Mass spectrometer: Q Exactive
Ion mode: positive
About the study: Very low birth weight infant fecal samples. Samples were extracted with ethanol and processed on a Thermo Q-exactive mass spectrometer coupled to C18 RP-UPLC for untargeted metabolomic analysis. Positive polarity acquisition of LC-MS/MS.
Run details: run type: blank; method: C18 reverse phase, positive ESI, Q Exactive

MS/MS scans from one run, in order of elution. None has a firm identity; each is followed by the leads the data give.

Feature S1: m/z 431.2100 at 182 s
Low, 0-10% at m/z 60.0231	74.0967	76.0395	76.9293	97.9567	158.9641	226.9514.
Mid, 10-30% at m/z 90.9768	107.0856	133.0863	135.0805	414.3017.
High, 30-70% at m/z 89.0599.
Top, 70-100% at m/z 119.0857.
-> Small ions: 133.0863 C6H13O3+, 119.0857 C9H11+, 107.0856 C8H11+, 89.0599 C4H9O2+, 76.0395 C2H6NO2+, 74.0967 C4H12N+.

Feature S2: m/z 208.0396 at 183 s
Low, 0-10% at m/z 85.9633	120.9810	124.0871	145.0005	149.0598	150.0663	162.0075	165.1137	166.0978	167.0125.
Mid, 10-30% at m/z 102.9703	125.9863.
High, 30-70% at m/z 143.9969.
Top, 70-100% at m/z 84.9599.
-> Probably not a sample metabolite as such: calcium adduct ion, CaC7H10N3O2+.

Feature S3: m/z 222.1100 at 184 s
Low, 0-10% at m/z 57.0703	59.0496	59.0732	87.0442	91.0542 [C7H7+]	120.0527	139.9631	163.1121 [C11H15O+ (CHNO2 lost)]	164.0818	164.9304	174.9856	176.9810	177.1119	179.1253	181.1221	195.1225	199.9961.
Mid, 10-30% at m/z 133.0862	135.0441 [C8H7O2+ (C4H9NO lost)]	149.0236 [C8H5O3+ (C4H11N lost)]	163.0387 [C9H7O3+ (C3H9N lost)].
High, 30-70% at m/z 58.0657 [C3H8N+]	73.0288 [C3H5O2+]	89.0598	90.9767	119.0492 [C8H7O+]	178.1228 [C11H16NO+ (CO2 lost)].
Top, 70-100% at m/z 222.1126 [C12H16NO3+ (precursor)].
-> Likely formula C12H15NO3 ([M+H]+, ion C12H16NO3+).

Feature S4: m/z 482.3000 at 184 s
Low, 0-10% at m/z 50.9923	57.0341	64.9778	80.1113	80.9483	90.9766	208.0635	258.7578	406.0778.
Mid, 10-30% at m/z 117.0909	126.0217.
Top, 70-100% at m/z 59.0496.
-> Small ions: 59.0496 C3H7O+, 57.0341 C3H5O+.

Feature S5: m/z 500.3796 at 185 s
Low, 0-10% at m/z 57.0340 [C3H5O+]	60.0530	99.0804	115.0756	118.0941	176.1367	233.1747	447.3474	483.3533.
Mid, 10-30% at m/z 175.1331 [C9H19O3+].
High, 30-70% at m/z 117.0910 [C6H13O2+].
Top, 70-100% at m/z 59.0497 [C3H7O+].
-> [M+NH4]+ of C24H50O9, probably PPG (8), CC(O)COC(C)COC(C)COC(C)COC(C)COC(C)COC(C)COC(C)CO. Likely class: Organooxygen compounds.
Chance of each structure for C24H50O9 [M+NH4]+: 72% PPG (8), CC(O)COC(C)COC(C)COC(C)COC(C)COC(C)COC(C)COC(C)CO; 6% CC(O)COC(C)COC(C)COC(C)COCC(C)OCC(C)OCC(C)OCC(C)O; 22% none of these

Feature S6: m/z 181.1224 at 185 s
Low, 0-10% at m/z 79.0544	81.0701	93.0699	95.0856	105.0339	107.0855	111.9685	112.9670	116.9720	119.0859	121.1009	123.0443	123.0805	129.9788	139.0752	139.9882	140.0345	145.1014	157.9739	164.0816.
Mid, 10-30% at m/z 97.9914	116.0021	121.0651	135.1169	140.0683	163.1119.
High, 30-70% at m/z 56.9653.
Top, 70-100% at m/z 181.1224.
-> Composition C11H17O2+; not identified further.

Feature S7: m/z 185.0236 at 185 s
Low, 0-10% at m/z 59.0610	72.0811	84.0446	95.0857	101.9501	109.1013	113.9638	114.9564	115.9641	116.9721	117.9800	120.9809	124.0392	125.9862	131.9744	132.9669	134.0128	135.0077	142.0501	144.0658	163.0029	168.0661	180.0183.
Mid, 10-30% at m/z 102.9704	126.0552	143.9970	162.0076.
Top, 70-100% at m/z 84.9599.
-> Probably not a sample metabolite as such: calcium adduct ion, CaC5H9N2O3+.

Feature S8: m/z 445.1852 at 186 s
Low, 0-10% at m/z 57.0342	73.0288 [C3H5O2+]	74.0967	83.0495	85.0285	111.0442	133.0864	135.0809 [C9H11O+]	147.0445	195.7875	413.3056.
Mid, 10-30% at m/z 69.0339 [C4H5O+]	120.0891	133.0651 [C9H9O+]	147.0654 [C6H11O4+]	149.0599 [C9H9O2+].
Top, 70-100% at m/z 119.0856 [C9H11+].
-> Likely formula C24H28O8 ([M+H]+, ion C24H29O8+).

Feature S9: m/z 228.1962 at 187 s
Low, 0-10% at m/z 107.0856 [C8H11+]	111.0805 [C7H11O+]	121.1014 [C9H13+]	123.1166 [C9H15+].
Mid, 10-30% at m/z 55.0548 [C4H7+]	67.0546 [C5H7+]	69.0702 [C5H9+]	71.0496 [C4H7O+]	93.0700 [C7H9+]	97.0650 [C6H9O+]	97.1015 [C7H13+]	133.1005 [C10H13+ (C3H13NO2 lost)]	137.0964	147.1169 [C11H15+ (C2H11NO2 lost)]	159.0079	163.9406	177.0182	181.9512	187.0028	193.1588 [C13H21O+ (H2O + NH3 lost)]	228.1954 [C13H26NO2+ (precursor)].
High, 30-70% at m/z 81.0701 [C6H9+]	83.0856 [C6H11+]	84.9597	109.1012 [C8H13+]	175.1483 [C13H19+ (2 H2O + NH3 lost)].
Top, 70-100% at m/z 90.9767	95.0856 [C7H11+].
-> Ion formula probably C13H26NO2+.

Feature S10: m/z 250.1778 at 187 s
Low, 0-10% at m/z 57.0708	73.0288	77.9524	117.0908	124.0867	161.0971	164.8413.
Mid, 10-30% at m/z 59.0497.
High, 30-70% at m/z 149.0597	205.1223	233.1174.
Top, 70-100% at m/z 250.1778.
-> Composition C13H25NNaO2+; not identified further. This ion alone may not settle the call. Some main peaks are unassigned, so the spectrum may be mixed.

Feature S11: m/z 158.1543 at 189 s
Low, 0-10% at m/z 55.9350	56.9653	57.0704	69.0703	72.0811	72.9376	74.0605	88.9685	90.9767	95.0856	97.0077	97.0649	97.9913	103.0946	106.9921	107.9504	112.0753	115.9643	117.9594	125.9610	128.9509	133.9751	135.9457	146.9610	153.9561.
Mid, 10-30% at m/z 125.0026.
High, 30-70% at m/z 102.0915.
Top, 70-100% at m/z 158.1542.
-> Likely formula C9H19NO ([M+H]+, ion C9H20NO+).

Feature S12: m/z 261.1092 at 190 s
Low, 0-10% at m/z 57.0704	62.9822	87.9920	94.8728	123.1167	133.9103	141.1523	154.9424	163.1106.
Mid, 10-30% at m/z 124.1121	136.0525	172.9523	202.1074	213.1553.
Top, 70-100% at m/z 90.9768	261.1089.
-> Likely inorganic or metal-containing ion.

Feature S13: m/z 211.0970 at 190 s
Low, 0-10% at m/z 59.0496	67.0547	69.0704	72.0813	81.0703	83.0856	95.0855 [C7H11+]	97.1013	106.0368	129.9793	133.0856	133.1015	147.9895	169.0808	175.0969	175.1483	192.1021	193.1219	195.1233.
Mid, 10-30% at m/z 80.9481	87.0443 [C4H7O2+]	88.9528	89.0599 [C4H9O2+]	150.0645	152.0068	168.0770.
High, 30-70% at m/z 105.0336 [C7H5O+].
Top, 70-100% at m/z 149.0599 [C9H9O2+ (C2H6O2 lost)].
-> [M+H]+ of C11H14O4; best candidate, uncertain: 2-(2-Hydroxyethoxy)ethyl benzoate, O=C(OCCOCCO)c1ccccc1. Likely class: Benzene and substituted derivatives.
Chance of each structure for C11H14O4 [M+H]+: 55% 2-(2-Hydroxyethoxy)ethyl benzoate, O=C(OCCOCCO)c1ccccc1; 45% none of these

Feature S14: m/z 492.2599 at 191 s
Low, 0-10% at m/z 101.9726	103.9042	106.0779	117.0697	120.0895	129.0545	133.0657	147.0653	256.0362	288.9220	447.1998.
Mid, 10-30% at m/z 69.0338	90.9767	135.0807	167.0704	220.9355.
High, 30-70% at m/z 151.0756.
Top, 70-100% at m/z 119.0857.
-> Small ions: 119.0857 C9H11+, 117.0697 C9H9+, 69.0338 C4H5O+. Candidate ion formulas, none certain: C26H38NO8+ 0.33.

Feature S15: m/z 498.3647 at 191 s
Low, 0-10% at m/z 57.0340	84.9443	85.0856	85.9811	90.9767	97.0645 [C6H9O+]	101.0963	106.9032	136.8696	149.8290	158.9641	226.9505	233.1751	330.3114.
Mid, 10-30% at m/z 175.1328 [C9H19O3+].
High, 30-70% at m/z 115.0756 [C6H11O2+]	117.0911 [C6H13O2+].
Top, 70-100% at m/z 59.0497 [C3H7O+].
-> Likely formula C24H48O9 ([M+NH4]+, ion C24H52NO9+).

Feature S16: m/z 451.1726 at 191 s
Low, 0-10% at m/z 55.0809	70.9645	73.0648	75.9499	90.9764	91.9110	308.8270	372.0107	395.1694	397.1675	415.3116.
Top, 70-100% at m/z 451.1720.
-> Ion formula probably C24H28NaO7+. This ion alone may not settle the call.

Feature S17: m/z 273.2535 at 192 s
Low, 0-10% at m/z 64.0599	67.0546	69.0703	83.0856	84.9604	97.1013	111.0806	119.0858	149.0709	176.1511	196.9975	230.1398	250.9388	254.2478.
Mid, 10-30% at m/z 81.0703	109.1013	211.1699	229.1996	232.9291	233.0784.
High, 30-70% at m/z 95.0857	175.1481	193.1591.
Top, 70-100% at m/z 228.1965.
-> Precursor loses C2H7N to 228.1965. Small ions: 109.1013 C8H13+, 97.1013 C7H13+, 95.0857 C7H11+, 83.0856 C6H11+, 69.0703 C5H9+.

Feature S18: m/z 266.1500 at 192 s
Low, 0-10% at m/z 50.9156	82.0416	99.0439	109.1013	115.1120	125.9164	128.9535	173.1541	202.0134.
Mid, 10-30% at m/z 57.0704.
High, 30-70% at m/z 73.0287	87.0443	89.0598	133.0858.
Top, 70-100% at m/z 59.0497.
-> Small ions: 89.0598 C4H9O2+, 87.0443 C4H7O2+, 73.0287 C3H5O2+, 59.0497 C3H7O+, 57.0704 C4H9+.

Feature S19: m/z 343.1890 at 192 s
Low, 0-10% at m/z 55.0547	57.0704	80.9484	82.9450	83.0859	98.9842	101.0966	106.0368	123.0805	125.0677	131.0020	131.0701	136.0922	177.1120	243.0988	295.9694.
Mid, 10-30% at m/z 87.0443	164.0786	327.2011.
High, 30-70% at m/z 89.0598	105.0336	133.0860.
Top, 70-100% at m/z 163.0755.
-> Small ions: 89.0598 C4H9O2+, 87.0443 C4H7O2+, 57.0704 C4H9+.
